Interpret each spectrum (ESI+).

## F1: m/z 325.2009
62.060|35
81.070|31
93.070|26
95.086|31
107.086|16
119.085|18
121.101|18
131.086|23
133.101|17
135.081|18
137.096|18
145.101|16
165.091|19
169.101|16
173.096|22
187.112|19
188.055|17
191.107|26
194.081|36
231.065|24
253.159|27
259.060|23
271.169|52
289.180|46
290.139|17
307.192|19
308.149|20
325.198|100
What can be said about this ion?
Losses from the precursor: 2 H2O to 289.180, 3 H2O to 271.169. Low-mass fragments fit 145.101 C11H13+, 137.096 C9H13O+, 135.081 C9H11O+, 133.101 C10H13+, 131.086 C10H11+, 119.085 C9H11+, 107.086 C8H11+, 95.086 C7H11+, 93.070 C7H9+, 81.070 C6H9+, 62.060 C2H8NO+. RT = 4.0 min

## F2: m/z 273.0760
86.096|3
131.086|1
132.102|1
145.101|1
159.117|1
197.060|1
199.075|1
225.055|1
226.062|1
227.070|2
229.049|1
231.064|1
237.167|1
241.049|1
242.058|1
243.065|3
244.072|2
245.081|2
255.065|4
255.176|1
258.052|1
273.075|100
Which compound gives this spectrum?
Losses from the precursor: H2O to 255.065, CO to 245.081, CH2O to 243.065, CH2O2 to 227.070. Low-mass fragments fit 132.102 C6H14NO2+, 131.086 C10H11+, 86.096 C5H12N+. RT = 4.0 min

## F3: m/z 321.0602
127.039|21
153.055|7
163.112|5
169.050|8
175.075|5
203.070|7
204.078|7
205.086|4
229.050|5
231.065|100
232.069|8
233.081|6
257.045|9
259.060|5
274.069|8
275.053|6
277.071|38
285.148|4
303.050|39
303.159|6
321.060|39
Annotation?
[M+H]+ of C15H12O8; a weak lead is alternarian acid, COc1cc(O)c(C(=O)O)c(-c2c(C)cc(C(=O)O)oc2=O)c1 or something close to it. RT = 4.0 min.
Fragment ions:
m/z 321.060 C15H13O8+ (precursor)
m/z 303.050 C15H11O7+ loss of H2O
m/z 277.071 C14H13O6+ loss of CO2
m/z 259.060 C14H11O5+ loss of CH2O3
m/z 257.045 C14H9O5+ loss of CH2O2 + H2O
m/z 233.081 C13H13O4+ loss of C2O4
m/z 231.065 C13H11O4+ loss of C2H2O4
m/z 229.050 C13H9O4+ loss of C2H4O4
m/z 205.086 C12H13O3+ loss of C3O5
m/z 203.070 C12H11O3+ loss of C3H2O5
m/z 175.075 C11H11O2+ loss of C4H2O6
m/z 169.050 C8H9O4+ loss of C7H4O4
m/z 153.055 C8H9O3+ loss of C7H4O5
m/z 127.039 C6H7O3+ loss of C9H6O5
Chance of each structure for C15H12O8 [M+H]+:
alternarian acid, COc1cc(O)c(C(=O)O)c(-c2c(C)cc(C(=O)O)oc2=O)c1 0.10
Alternatain B, COc1cc(O)c(C(=O)O)c(-c2cc(=O)oc(C(=O)O)c2C)c1 0.05
other 0.85

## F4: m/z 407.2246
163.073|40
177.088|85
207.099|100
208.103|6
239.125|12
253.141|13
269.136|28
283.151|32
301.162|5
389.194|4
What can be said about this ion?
Likely formula C15H30N6O7 ([M+H]+, ion C15H31N6O7+). RT = 4.0 min.
Fragment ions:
m/z 301.162 C11H21N6O4+ loss of C4H10O3
m/z 207.099 C8H11N6O+
m/z 177.088 C7H9N6+
m/z 163.073 C6H7N6+
Chance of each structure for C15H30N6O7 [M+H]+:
COCOCN(COC)c1nc(N(CO)COC)nc(N(COC)COC)n1 0.49
other 0.51

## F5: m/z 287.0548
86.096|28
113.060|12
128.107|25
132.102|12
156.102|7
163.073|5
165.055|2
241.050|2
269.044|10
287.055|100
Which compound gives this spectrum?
Losses from the precursor: H2O to 269.044. Low-mass fragments fit 132.102 C6H14NO2+, 113.060 C6H9O2+, 86.096 C5H12N+. RT = 4.0 min

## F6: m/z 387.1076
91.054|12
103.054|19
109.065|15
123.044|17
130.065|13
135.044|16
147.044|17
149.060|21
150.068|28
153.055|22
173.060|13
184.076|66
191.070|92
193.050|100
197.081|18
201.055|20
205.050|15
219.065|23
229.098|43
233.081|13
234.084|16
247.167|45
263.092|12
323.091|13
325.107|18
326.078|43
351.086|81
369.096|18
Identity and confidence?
Losses from the precursor: H2O to 369.096, 2 H2O to 351.086, CH2O2 + H2O to 323.091. Low-mass fragments fit 153.055 C8H9O3+, 130.065 C9H8N+, 123.044 C7H7O2+, 109.065 C7H9O+, 103.054 C8H7+, 91.054 C7H7+. RT = 4.1 min

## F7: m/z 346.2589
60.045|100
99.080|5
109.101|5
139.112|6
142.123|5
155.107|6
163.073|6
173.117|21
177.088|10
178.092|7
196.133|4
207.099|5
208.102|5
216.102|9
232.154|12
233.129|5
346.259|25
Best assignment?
Ion formula probably C18H36NO5+. This scan alone may not settle the call. RT = 4.1 min.
Fragment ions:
m/z 346.259 C18H36NO5+ (precursor)
m/z 232.154 C11H22NO4+ loss of C7H14O
m/z 173.117 C9H17O3+ loss of C9H19NO2
m/z 155.107 C9H15O2+ loss of C9H21NO3
m/z 139.112 C9H15O+
m/z 109.101 C8H13+
m/z 99.080 C6H11O+

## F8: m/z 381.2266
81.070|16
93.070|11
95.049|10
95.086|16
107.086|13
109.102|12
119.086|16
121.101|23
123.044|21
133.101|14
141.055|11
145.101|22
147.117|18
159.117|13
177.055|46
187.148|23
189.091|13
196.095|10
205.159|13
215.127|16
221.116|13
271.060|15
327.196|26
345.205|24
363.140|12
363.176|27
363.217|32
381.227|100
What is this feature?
Losses from the precursor: 2 H2O to 345.205, 3 H2O to 327.196. Low-mass fragments fit 159.117 C12H15+, 147.117 C11H15+, 145.101 C11H13+, 141.055 C7H9O3+, 133.101 C10H13+, 123.044 C7H7O2+, 119.086 C9H11+, 109.102 C8H13+, 107.086 C8H11+, 95.086 C7H11+, 95.049 C6H7O+, 93.070 C7H9+, 81.070 C6H9+. RT = 4.1 min

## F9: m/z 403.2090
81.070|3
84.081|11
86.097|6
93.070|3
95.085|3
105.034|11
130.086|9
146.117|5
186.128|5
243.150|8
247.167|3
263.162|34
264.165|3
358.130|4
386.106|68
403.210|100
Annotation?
Low-mass fragments fit 146.117 C7H16NO2+, 130.086 C6H12NO2+, 86.097 C5H12N+, 84.081 C5H10N+. RT = 4.1 min

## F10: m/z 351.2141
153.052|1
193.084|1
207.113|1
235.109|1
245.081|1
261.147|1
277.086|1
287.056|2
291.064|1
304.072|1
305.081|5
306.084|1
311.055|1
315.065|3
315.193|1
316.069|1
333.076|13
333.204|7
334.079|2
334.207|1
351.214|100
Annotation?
Likely formula C18H32O5 ([M+Na]+, ion C18H32NaO5+). RT = 4.1 min

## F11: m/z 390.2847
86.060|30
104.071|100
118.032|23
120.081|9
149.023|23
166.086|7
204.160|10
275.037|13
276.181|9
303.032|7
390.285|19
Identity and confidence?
Ion formula probably C20H40NO6+. This ion alone may not settle the call. RT = 4.1 min.
Fragment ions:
m/z 390.285 C20H40NO6+ (precursor)
m/z 276.181 C13H26NO5+ loss of C7H14O
m/z 204.160 C10H22NO3+ loss of C10H18O3
m/z 166.086 C9H12NO2+
m/z 149.023 C8H5O3+
m/z 120.081 C8H10N+
m/z 104.071 C4H10NO2+
m/z 86.060 C4H8NO+

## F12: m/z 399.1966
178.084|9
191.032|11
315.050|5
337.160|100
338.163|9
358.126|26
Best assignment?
Likely COCN(CO)c1nc(N(COC)COC)nc(N(COC)COC)n1 (C14H28N6O6, [M+Na]+). RT = 4.1 min.
Fragment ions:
m/z 337.160 C12H22N6NaO4+ loss of C2H6O2
m/z 178.084 C8H13NNaO2+
Chance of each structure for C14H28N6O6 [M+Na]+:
COCN(CO)c1nc(N(COC)COC)nc(N(COC)COC)n1 0.79
other 0.21

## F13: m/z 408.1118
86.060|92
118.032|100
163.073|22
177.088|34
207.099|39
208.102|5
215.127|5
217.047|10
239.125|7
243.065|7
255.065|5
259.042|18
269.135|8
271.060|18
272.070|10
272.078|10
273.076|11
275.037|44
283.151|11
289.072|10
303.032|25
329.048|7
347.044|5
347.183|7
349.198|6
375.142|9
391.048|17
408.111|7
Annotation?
Ion formula probably C19H22NO7S+. RT = 4.1 min.
Fragment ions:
m/z 408.111 C19H22NO7S+ (precursor)
m/z 329.048 C17H13O5S+ loss of C2H9NO2
m/z 303.032 C15H11O5S+ loss of C4H11NO2
m/z 289.072 C15H13O6+ loss of C4H9NOS
m/z 275.037 C14H11O4S+ loss of C5H11NO3
m/z 273.076 C15H13O5+ loss of C4H9NO2S
m/z 271.060 C15H11O5+ loss of C4H11NO2S
m/z 259.042 C14H11O3S+ loss of C5H11NO4
m/z 255.065 C15H11O4+ loss of C4H11NO3S
m/z 243.065 C14H11O4+ loss of C5H11NO3S
m/z 118.032 C4H8NOS+
m/z 86.060 C4H8NO+

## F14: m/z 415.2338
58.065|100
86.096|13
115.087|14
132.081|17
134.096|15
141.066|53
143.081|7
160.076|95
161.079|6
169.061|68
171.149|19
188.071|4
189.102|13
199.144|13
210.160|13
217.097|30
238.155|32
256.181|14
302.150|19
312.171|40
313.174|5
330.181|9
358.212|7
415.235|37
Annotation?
Likely Tentoxin, CC(C)CC1NC(=O)C(C)N(C)C(=O)CNC(=O)C(=Cc2ccccc2)N(C)C1=O or a close isomer (C22H30N4O4, [M+H]+). RT = 4.1 min.
Fragment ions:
m/z 415.235 C22H31N4O4+ (precursor)
m/z 358.212 C20H28N3O3+ loss of C2H3NO
m/z 330.181 C18H24N3O3+ loss of C4H7NO
m/z 312.171 C18H22N3O2+ loss of C4H9NO2
m/z 302.150 C16H20N3O3+ loss of C6H11NO
m/z 256.181 C16H22N3+ loss of C6H9NO4
m/z 238.155 C12H20N3O2+ loss of C10H11NO2
m/z 217.097 C12H13N2O2+ loss of C10H18N2O2
m/z 210.160 C11H20N3O+
m/z 199.144 C10H19N2O2+
m/z 189.102 C11H13N2O+
m/z 188.071 C11H10NO2+
m/z 171.149 C9H19N2O+
m/z 169.061 C7H9N2O3+
m/z 160.076 C10H10NO+
m/z 143.081 C6H11N2O2+
m/z 141.066 C6H9N2O2+
m/z 134.096 C9H12N+
m/z 132.081 C9H10N+
m/z 115.087 C5H11N2O+
m/z 86.096 C5H12N+
m/z 58.065 C3H8N+
Chance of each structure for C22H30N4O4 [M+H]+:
Tentoxin, CC(C)CC1NC(=O)C(C)N(C)C(=O)CNC(=O)C(=Cc2ccccc2)N(C)C1=O 0.79
CC(C)CC1NC(=O)C(=Cc2ccccc2)N(C)C(=O)CNC(=O)C(C)N(C)C1=O 0.05
other 0.16

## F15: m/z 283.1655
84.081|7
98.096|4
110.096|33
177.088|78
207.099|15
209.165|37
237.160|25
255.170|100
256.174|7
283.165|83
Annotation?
Likely formula C14H22N2O4 ([M+H]+, ion C14H23N2O4+). RT = 4.2 min.
Fragment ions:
m/z 283.165 C14H23N2O4+ (precursor)
m/z 255.170 C13H23N2O3+ loss of CO
m/z 237.160 C13H21N2O2+ loss of CH2O2
m/z 209.165 C12H21N2O+ loss of C2H2O3
m/z 110.096 C7H12N+ loss of C7H11NO4
m/z 98.096 C6H12N+ loss of C8H11NO4
m/z 84.081 C5H10N+ loss of C9H13NO4

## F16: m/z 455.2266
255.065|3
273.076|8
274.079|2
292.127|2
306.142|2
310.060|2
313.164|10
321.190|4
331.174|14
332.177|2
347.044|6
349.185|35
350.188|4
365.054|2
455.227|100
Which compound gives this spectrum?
Likely formula C22H32N4O5 ([M+Na]+, ion C22H32N4NaO5+). This scan alone may not settle the call. RT = 4.2 min.
Fragment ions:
m/z 455.227 C22H32N4NaO5+ (precursor)
m/z 349.185 C15H26N4NaO4+ loss of C7H6O
m/z 331.174 C15H24N4NaO3+ loss of C7H8O2
m/z 321.190 C14H26N4NaO3+ loss of C8H6O2
m/z 313.164 C15H22N4NaO2+ loss of C7H10O3
m/z 306.142 C13H21N3NaO4+ loss of C9H11NO
m/z 292.127 C12H19N3NaO4+ loss of C10H13NO
m/z 273.076 C15H13O5+ loss of C7H19N4Na
m/z 255.065 C15H11O4+
Chance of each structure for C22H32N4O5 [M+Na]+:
CC(C)CC1NC(=O)C(C)N(C)C(=O)CNC(=O)C(C(O)c2ccccc2)N(C)C1=O 0.37
other 0.63

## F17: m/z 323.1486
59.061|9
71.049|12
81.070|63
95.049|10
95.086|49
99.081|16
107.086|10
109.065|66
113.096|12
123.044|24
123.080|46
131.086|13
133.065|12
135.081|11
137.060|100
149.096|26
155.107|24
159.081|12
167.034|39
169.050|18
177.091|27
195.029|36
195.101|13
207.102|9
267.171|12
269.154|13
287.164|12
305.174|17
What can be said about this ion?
Likely COC1CCCC(C)OC(=O)Cc2cc(O)cc(O)c2C(=O)C1 or a close isomer (C17H22O6, [M+H]+). RT = 4.2 min.
Fragment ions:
m/z 207.102 C12H15O3+ loss of C5H8O3
m/z 195.101 C11H15O3+ loss of C6H8O3
m/z 195.029 C9H7O5+ loss of C8H16O
m/z 177.091 C11H13O2+ loss of C6H10O4
m/z 169.050 C8H9O4+ loss of C9H14O2
m/z 167.034 C8H7O4+ loss of C9H16O2
m/z 159.081 C11H11O+ loss of C6H12O5
m/z 155.107 C9H15O2+ loss of C8H8O4
m/z 149.096 C10H13O+ loss of C7H10O5
m/z 137.060 C8H9O2+ loss of C9H14O4
m/z 135.081 C9H11O+ loss of C8H12O5
m/z 133.065 C9H9O+ loss of C8H14O5
m/z 131.086 C10H11+ loss of C7H12O6
m/z 123.080 C8H11O+
m/z 123.044 C7H7O2+
m/z 113.096 C7H13O+
m/z 109.065 C7H9O+
m/z 107.086 C8H11+
m/z 99.081 C6H11O+
m/z 95.086 C7H11+
m/z 95.049 C6H7O+
m/z 81.070 C6H9+
m/z 71.049 C4H7O+
Chance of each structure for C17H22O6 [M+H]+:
COC1CCCC(C)OC(=O)Cc2cc(O)cc(O)c2C(=O)C1 0.27
COC1CCC(=O)c2c(O)cc(O)cc2CC(=O)OC(C)CC1 0.09
7-methoxyresorcylide, COC1CCCC(C)OC(=O)c2c(O)cc(O)cc2CC(=O)C1 0.03
other 0.61

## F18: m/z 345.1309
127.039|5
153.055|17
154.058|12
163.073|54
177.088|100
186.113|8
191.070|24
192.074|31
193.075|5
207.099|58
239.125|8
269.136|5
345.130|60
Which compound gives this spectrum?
Likely formula C17H22O6 ([M+Na]+, ion C17H22NaO6+). RT = 4.2 min.
Fragment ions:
m/z 345.130 C17H22NaO6+ (precursor)
m/z 207.099 C10H16NaO3+ loss of C7H6O3
m/z 191.070 C11H11O3+ loss of C6H11NaO3
m/z 177.088 C9H14NaO2+ loss of C8H8O4
m/z 163.073 C8H12NaO2+ loss of C9H10O4
m/z 153.055 C8H9O3+ loss of C9H13NaO3
m/z 127.039 C6H7O3+

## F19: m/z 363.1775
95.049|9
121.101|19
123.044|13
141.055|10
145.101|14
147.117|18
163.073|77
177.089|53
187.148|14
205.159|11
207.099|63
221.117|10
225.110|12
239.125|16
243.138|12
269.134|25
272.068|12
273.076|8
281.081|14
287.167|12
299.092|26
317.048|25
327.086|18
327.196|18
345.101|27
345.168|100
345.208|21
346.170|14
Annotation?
Formula candidates: C18H28NaO6+ (60% of fragment height). Losses from the precursor: H2O to 345.168. Low-mass fragments fit 147.117 C11H15+, 145.101 C11H13+, 141.055 C7H9O3+, 123.044 C7H7O2+, 95.049 C6H7O+. RT = 4.2 min

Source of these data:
Sample origin: Alternaria
Instrument: Q Exactive
Material: fungal culture extract
Method: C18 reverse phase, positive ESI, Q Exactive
Extract: ethyl acetate
Time: 3 weeks
Project: Chemical and Genetic Fungal Diversity
Tags: LCMS, ALTERNARIA
